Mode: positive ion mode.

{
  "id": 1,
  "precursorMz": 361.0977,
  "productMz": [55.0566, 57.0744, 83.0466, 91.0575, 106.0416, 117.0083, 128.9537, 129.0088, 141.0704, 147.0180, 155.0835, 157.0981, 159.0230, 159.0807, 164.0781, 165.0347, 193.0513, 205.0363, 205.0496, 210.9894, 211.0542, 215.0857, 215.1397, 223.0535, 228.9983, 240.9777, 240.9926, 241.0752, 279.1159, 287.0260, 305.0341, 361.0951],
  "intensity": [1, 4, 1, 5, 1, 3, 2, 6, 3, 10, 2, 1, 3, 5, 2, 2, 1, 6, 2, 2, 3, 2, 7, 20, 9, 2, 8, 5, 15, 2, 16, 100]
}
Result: Tentative composition C15H23O6P2+. May be an in-source fragment. (p = 0.61). RT 4.5 min.
Annotated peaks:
  141.0704 = C11H9+
  155.0835 = C5H16O3P+
  159.0807 = C11H11O+
  223.0535 = C11H12O3P+
  241.0752 = C8H19O4P2+
  279.1159 = C15H20O3P+ loss of H3O3P
  305.0341 = C11H15O6P2+ loss of C4H8
  361.0951 = C15H23O6P2+ (precursor)

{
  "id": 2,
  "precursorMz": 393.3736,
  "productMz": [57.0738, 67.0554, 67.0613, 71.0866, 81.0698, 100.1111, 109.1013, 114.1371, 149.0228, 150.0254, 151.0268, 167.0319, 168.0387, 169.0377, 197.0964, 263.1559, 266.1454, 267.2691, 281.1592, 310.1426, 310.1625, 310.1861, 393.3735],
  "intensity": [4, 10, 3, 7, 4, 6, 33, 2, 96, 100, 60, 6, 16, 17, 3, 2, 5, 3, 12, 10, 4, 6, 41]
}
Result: Tentative composition C26H49O2+. This ion alone may not settle the call. Some main peaks are unassigned, so the spectrum may be mixed. RT 4.5 min.

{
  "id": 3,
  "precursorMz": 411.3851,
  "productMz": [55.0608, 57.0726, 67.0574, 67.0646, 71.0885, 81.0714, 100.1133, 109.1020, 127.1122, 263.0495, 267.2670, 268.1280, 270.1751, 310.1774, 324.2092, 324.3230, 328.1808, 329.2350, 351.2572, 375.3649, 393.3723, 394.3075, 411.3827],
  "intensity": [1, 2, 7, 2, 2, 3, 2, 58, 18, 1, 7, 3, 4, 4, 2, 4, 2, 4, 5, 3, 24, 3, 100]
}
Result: Tentative composition C26H51O3+. This scan alone may not settle the call. (p = 0.75). RT 4.5 min.
Annotated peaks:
  109.1020 = C8H13+
  127.1122 = C8H15O+
  267.2670 = C18H35O+
  375.3649 = C26H47O+ loss of 2 H2O
  393.3723 = C26H49O2+ loss of H2O
  411.3827 = C26H51O3+ (precursor)

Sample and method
Species: Homo sapiens
Study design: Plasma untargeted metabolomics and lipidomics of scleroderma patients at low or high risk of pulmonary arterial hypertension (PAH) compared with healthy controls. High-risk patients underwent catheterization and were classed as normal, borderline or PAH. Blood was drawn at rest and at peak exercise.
This injection: material: plasma; treatment: peak exercise; clinical group: scleroderma, low risk of PAH; method: reversed-phase LC-MS, positive mode, QTOF
Project: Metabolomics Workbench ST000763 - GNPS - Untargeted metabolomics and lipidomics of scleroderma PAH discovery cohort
